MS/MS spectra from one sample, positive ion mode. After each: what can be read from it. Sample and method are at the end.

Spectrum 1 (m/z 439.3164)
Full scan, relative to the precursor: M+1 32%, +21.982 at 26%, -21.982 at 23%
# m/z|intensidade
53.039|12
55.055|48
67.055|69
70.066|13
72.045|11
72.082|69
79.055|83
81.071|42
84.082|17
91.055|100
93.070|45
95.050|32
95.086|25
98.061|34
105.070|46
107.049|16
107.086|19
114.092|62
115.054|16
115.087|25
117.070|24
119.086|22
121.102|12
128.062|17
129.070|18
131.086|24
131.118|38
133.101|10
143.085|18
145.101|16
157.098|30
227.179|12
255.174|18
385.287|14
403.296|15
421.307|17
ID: Neutral losses: H2O to 421.307, 2 H2O to 403.296, 3 H2O to 385.287. Ion formula probably C24H43N2O5+. This spectrum alone may not be enough to confirm it. It comes off at 3.8 min. CE 60.

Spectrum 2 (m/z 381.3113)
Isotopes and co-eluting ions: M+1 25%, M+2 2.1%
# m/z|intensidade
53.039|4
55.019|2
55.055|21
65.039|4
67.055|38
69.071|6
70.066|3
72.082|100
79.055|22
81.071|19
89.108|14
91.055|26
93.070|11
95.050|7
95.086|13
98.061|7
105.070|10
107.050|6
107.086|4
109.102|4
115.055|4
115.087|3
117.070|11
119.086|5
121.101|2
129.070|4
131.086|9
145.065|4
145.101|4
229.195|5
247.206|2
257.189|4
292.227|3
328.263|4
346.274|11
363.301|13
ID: Fragments: 91.055 C7H7+, 79.055 C6H7+, 72.082 C4H10N+, 67.055 C5H7+. Likely formula C22H40N2O3 ([M+H]+, ion C22H41N2O3+). It comes off at 3.8 min. CE 60.

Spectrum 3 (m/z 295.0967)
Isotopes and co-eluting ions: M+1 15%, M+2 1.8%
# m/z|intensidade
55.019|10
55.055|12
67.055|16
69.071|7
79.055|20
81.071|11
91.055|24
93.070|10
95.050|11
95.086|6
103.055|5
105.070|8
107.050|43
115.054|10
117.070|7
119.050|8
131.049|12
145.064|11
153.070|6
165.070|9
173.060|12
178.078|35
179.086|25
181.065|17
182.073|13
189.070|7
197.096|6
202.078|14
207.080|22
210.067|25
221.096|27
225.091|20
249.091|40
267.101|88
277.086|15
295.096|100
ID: Main product ions: 225.091 C15H13O2+, 207.080 C15H11O+, 179.086 C14H11+, 107.050 C7H7O+, 91.055 C7H7+, 79.055 C6H7+. Composition C18H15O4+; not identified further. It comes off at 3.8 min. CE 60.

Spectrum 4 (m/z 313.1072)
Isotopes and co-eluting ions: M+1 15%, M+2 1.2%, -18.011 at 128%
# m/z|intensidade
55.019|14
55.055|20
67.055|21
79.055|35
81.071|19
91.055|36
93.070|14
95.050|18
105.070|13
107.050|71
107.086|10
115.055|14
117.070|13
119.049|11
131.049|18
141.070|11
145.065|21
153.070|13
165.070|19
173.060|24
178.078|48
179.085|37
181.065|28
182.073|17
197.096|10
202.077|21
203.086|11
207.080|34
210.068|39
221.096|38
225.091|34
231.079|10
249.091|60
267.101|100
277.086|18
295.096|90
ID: Assigned ions: 181.065 C13H9O+, 179.085 C14H11+, 173.060 C11H9O2+, 107.050 C7H7O+, 91.055 C7H7+, 79.055 C6H7+. Composition C18H17O5+; not identified further. It comes off at 3.8 min. CE 60.

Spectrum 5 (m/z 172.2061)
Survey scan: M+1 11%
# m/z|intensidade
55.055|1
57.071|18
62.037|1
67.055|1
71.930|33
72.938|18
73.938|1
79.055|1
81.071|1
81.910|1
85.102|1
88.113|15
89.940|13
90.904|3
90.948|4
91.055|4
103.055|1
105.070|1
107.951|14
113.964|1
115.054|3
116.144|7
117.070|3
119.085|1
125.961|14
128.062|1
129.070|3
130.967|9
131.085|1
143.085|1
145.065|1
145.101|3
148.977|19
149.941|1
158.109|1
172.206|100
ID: Neutral losses: C4H8 to 116.144. Peaks explained: 116.144 C7H18N+, 88.113 C5H14N+, 57.071 C4H9+, 55.055 C4H7+. Ion formula probably C11H26N+. It comes off at 3.8 min. CE 60.

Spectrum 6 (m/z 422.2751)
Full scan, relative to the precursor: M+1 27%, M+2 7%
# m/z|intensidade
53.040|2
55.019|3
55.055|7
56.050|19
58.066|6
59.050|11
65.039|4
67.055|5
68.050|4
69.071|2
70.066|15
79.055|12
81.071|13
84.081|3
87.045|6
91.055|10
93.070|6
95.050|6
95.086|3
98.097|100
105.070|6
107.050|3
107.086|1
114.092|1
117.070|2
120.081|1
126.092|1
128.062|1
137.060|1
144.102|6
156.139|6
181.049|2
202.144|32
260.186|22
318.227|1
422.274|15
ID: Small ions: 105.070 C8H9+, 98.097 C6H12N+, 91.055 C7H7+, 81.071 C6H9+, 79.055 C6H7+. It comes off at 3.8 min. CE 60.

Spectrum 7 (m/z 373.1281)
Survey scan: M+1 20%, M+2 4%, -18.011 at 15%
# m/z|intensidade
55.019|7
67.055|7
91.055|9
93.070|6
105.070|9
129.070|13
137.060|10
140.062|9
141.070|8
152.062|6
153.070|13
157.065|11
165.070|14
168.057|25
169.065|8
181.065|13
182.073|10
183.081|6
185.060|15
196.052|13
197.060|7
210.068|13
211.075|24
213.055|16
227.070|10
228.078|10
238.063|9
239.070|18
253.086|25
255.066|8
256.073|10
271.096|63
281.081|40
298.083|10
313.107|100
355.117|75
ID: Composition C20H21O7+; not identified further. This ion alone may not settle the call. It comes off at 3.8 min. CE 60.

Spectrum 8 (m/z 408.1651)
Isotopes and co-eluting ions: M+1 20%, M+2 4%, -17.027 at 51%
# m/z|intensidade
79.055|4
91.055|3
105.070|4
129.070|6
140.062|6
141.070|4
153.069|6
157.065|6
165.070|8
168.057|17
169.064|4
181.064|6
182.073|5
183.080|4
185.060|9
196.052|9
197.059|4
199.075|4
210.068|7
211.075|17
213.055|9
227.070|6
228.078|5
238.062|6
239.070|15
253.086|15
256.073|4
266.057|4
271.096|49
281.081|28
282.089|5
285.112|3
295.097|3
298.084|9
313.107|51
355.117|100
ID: Composition C20H26NO8+; not identified further. This ion alone may not settle the call. It comes off at 3.8 min. CE 60.

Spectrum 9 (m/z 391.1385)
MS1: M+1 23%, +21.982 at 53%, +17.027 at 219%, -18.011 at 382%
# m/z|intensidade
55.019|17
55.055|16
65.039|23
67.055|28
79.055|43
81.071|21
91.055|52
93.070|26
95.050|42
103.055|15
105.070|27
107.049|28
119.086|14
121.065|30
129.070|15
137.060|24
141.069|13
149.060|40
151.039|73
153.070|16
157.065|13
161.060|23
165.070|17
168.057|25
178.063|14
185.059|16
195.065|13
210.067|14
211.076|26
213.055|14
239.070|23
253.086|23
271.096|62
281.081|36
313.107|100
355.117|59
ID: Neutral losses: C6H12O6 to 211.076. Peaks explained: 151.039 C8H7O3+, 91.055 C7H7+, 79.055 C6H7+. Likely formula C20H22O8 ([M+H]+, ion C20H23O8+). It comes off at 3.9 min. CE 60.

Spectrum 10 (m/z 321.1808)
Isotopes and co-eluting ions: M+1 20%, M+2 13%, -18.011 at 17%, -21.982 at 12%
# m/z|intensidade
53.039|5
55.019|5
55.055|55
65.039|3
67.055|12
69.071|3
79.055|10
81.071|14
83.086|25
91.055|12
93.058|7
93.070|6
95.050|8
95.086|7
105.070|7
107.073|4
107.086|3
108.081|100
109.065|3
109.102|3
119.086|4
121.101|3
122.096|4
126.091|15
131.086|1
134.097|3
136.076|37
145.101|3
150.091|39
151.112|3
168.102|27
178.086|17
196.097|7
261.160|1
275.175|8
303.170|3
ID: Fragments: 150.091 C9H12NO+, 108.081 C7H10N+, 55.055 C4H7+. Ion formula probably C17H25N2O4+. It comes off at 3.9 min. CE 60.

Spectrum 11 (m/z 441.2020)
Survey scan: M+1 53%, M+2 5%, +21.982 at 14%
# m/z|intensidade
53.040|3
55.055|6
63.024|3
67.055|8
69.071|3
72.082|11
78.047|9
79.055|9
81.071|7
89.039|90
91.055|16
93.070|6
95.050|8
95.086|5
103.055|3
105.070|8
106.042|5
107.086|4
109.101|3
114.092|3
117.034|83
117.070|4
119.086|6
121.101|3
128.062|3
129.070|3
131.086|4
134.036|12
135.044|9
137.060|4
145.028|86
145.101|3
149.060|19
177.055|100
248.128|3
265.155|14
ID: Likely Diferuloyl putrescine, COc1cc(C=CC(=O)NCCCCNC(=O)C=Cc2ccc(O)c(OC)c2)ccc1O (C24H28N2O6, [M+H]+). Likely class: Cinnamic acids and derivatives. It comes off at 3.9 min. CE 60.
Candidates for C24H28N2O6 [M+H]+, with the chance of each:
0.81 Diferuloyl putrescine, COc1cc(C=CC(=O)NCCCCNC(=O)C=Cc2ccc(O)c(OC)c2)ccc1O
0.19 none of these

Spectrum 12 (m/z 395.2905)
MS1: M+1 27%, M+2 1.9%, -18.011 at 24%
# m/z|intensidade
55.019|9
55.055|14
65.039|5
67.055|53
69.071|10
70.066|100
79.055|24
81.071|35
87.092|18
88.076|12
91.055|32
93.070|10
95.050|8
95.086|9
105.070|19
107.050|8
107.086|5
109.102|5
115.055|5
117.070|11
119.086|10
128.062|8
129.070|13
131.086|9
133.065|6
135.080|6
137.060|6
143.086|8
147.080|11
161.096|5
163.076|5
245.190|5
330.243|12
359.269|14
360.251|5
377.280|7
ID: Fragments: 70.066 C4H8N+, 67.055 C5H7+. Ion formula probably C22H39N2O4+. It comes off at 3.9 min. CE 60.

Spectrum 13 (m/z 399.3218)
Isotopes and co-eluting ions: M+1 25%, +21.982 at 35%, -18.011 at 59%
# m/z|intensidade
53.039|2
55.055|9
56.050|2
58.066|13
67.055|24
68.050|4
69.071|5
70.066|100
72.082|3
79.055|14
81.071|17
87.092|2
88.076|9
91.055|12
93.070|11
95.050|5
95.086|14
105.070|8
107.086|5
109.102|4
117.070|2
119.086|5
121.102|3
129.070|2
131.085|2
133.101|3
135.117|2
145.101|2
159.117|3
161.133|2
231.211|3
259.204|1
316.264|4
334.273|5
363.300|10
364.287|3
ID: Fragment formulas: 81.071 C6H9+, 79.055 C6H7+, 70.066 C4H8N+, 67.055 C5H7+. Likely formula C22H42N2O4 ([M+H]+, ion C22H43N2O4+). It comes off at 4.0 min. CE 60.

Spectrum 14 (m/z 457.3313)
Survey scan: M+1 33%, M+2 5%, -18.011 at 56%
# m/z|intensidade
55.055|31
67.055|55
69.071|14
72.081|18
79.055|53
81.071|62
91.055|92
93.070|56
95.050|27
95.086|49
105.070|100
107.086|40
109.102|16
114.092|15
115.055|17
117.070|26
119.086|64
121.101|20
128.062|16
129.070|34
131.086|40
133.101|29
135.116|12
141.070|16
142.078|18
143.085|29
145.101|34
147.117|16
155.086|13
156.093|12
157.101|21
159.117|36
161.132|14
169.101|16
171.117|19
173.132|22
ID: Assigned ions: 119.086 C9H11+, 105.070 C8H9+, 91.055 C7H7+, 81.071 C6H9+. Likely formula C29H44O4 ([M+H]+, ion C29H45O4+). It comes off at 4.0 min. CE 60.
Candidates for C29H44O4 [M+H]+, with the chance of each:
0.09 30-Norhederagenin, C=C1CCC2(C(=O)O)CCC3(C)C(=CCC4C5(C)CCC(O)C(C)(CO)C5CCC43C)C2C1
0.04 CC1=C2C3=CCC4C5(C)CC(O)C(O)C(C)C5CCC4(C)C3(C)CCC2(C(=O)O)CCC1C
0.87 none of these

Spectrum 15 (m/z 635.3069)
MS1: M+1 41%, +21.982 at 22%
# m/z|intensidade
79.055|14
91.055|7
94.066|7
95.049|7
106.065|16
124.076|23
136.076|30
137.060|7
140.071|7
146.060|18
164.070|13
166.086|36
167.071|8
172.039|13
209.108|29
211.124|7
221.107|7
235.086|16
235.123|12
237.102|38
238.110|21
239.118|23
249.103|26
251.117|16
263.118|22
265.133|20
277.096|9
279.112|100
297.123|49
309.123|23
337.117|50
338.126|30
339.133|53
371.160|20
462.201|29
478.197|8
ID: Small ions: 167.071 C9H11O3+, 106.065 C7H8N+, 95.049 C6H7O+, 94.066 C6H8N+, 79.055 C6H7+. It comes off at 4.0 min. CE 60.

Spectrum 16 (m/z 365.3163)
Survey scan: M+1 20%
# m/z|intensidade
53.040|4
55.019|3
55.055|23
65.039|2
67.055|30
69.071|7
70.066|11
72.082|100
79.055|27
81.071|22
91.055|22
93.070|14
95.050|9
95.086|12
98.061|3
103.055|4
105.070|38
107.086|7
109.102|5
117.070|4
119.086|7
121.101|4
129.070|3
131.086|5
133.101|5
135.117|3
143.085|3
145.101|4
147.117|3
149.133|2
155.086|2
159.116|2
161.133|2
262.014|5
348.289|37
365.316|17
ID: Assigned ions: 105.070 C8H9+, 79.055 C6H7+, 72.082 C4H10N+, 67.055 C5H7+. Tentatively the lipid FA 18:3;O amide of putrescine (C22H40N2O2, [M+H]+). It comes off at 4.1 min. CE 60.

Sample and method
Sample origin: Rattus norvegicus
MS platform: Thermo Q Exactive Orbitrap
Treatment: Rhododendron molle extract
Dose: 0.315 g/kg body weight
Material: feces
Health: CCl4-induced liver fibrosis
Time: 2 weeks
Sample metadata: chromatography: Reversed phase; ACQUITY UPLC HSS T3 (100 x 2.1mm, 1.8um)
Dataset: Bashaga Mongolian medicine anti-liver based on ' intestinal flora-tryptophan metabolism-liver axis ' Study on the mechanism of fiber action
